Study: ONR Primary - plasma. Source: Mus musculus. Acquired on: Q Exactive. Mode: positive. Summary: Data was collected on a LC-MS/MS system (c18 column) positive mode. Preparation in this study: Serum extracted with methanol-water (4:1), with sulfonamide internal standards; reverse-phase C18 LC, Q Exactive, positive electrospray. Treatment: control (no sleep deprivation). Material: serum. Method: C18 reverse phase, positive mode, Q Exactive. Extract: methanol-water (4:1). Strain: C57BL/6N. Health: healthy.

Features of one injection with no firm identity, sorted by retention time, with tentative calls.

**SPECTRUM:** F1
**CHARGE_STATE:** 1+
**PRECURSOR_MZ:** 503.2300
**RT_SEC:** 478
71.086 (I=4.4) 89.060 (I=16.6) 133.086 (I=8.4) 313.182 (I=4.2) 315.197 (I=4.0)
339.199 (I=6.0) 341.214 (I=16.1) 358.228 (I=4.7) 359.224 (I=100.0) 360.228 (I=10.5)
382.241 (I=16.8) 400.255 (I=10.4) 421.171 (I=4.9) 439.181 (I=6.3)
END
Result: By mass alone: 89.060 C4H9O2+.

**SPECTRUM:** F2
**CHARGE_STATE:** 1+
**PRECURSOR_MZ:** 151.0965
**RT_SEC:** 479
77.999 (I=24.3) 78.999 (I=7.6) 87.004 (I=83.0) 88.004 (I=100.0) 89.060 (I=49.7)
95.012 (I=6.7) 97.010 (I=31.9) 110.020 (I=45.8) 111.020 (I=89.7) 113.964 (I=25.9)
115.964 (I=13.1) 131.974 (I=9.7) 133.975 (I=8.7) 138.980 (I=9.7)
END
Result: Tentative composition C6H15O4+. Much of the strong signal is not assigned to this ion.

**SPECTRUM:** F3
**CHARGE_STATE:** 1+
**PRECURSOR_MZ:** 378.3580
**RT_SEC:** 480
57.070 (I=20.0)[C4H9+] 71.086 (I=28.6)[C5H11+] 81.070 (I=8.1)[C6H9+] 85.101 (I=19.3)[C6H13+] 87.044 (I=21.1)[C4H7O2+]
89.060 (I=100.0) 95.086 (I=7.9)[C7H11+] 109.101 (I=10.0)[C8H13+] 133.086 (I=33.5) 151.096 (I=94.4)[C6H15O4+]
189.005 (I=10.0) 218.867 (I=7.8) 337.168 (I=20.9) 347.315 (I=37.0)[C20H43O4+]
END
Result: [M+NH4]+ of C21H44O4; a weak lead is 2-[2-(2-pentadecoxyethoxy)ethoxy]ethanol, CCCCCCCCCCCCCCCOCCOCCOCCO or something close to it. Class: Organooxygen compounds. Confidence 0.66.
Candidates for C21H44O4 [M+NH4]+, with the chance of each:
2-[2-(2-pentadecoxyethoxy)ethoxy]ethanol, CCCCCCCCCCCCCCCOCCOCCOCCO (0.66)
something else (0.34)

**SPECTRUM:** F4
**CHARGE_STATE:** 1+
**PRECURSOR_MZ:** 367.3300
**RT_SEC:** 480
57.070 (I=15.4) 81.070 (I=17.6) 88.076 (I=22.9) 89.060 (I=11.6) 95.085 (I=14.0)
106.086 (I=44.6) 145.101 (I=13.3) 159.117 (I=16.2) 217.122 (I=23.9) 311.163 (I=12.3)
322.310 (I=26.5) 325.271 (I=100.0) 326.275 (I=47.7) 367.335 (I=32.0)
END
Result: By mass alone: 159.117 C12H15+, 145.101 C11H13+, 106.086 C4H12NO2+, 95.085 C7H11+, 89.060 C4H9O2+, 88.076 C4H10NO+, 81.070 C6H9+, 57.070 C4H9+.

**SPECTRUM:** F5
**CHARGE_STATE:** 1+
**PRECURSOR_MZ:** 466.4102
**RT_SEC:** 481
57.070 (I=23.2)[C4H9+] 71.086 (I=27.2)[C5H11+] 73.065 (I=2.4) 83.086 (I=2.4) 85.101 (I=17.9)[C6H13+]
87.044 (I=4.5)[C4H7O2+] 89.060 (I=100.0) 97.101 (I=4.1)[C7H13+] 133.086 (I=49.0) 151.097 (I=2.2)
177.112 (I=7.9) 239.149 (I=17.2)[C10H23O6+] 325.216 (I=4.2) 449.384 (I=9.2)[C25H53O6+]
END
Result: [M+NH4]+ of C25H52O6; a weak lead is CCCCCCCCCCCCCCCOCCOCCOCCOCCOCCO or something close to it. Confidence 0.55.
Candidates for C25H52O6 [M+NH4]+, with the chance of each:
CCCCCCCCCCCCCCCOCCOCCOCCOCCOCCO (0.55)
something else (0.45)

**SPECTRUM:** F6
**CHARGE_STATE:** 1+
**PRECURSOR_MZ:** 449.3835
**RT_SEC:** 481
57.070 (I=23.9)[C4H9+] 69.070 (I=3.1) 71.086 (I=32.6)[C5H11+] 73.065 (I=5.4)[C4H9O+] 85.101 (I=20.3)[C6H13+]
87.044 (I=5.9)[C4H7O2+] 89.060 (I=100.0) 130.086 (I=3.5) 133.086 (I=49.0) 177.112 (I=7.4)
239.149 (I=7.0)[C10H23O6+] 325.215 (I=18.5) 326.219 (I=3.2) 369.298 (I=7.8)[C22H41O4+]
END
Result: [M+H]+ of C25H52O6; a weak lead is CCCCCCCCCCCCCCCOCCOCCOCCOCCOCCO or something close to it. Confidence 0.62.
Candidates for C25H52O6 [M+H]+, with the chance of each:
CCCCCCCCCCCCCCCOCCOCCOCCOCCOCCO (0.62)
something else (0.38)

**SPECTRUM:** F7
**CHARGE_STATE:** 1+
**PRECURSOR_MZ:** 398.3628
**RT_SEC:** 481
55.055 (I=1.2) 69.070 (I=1.9) 70.065 (I=8.3)[C4H8N+] 83.086 (I=1.6) 88.076 (I=45.6)[C4H10NO+]
95.086 (I=1.0) 97.101 (I=1.3) 106.086 (I=100.0)[C4H12NO2+] 107.090 (I=1.3) 293.154 (I=1.1)
294.157 (I=2.2) 337.310 (I=6.0)[C22H41O2+] 380.352 (I=3.0) 398.363 (I=10.2)[C24H48NO3+ (precursor)]
END
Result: A weak lead: FA 20:1 amide of diethanolamine, C24H47NO3, [M+H]+. Confidence 0.90.

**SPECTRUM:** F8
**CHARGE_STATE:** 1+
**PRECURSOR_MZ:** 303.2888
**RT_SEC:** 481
57.070 (I=52.0)[C4H9+] 69.070 (I=2.2) 71.086 (I=49.3)[C5H11+] 83.086 (I=1.3) 85.101 (I=27.4)[C6H13+]
89.060 (I=100.0) 90.063 (I=1.7) 99.117 (I=1.4) 107.070 (I=64.1)[C4H11O3+] 117.055 (I=1.6)
130.086 (I=3.3)
END
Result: [M+H]+ of C18H38O3; a weak lead is 2-(2-tetradecoxyethoxy)ethanol, CCCCCCCCCCCCCCOCCOCCO or something close to it. Confidence 0.51.
Candidates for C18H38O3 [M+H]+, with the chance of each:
2-(2-tetradecoxyethoxy)ethanol, CCCCCCCCCCCCCCOCCOCCO (0.35)
something else (0.65)
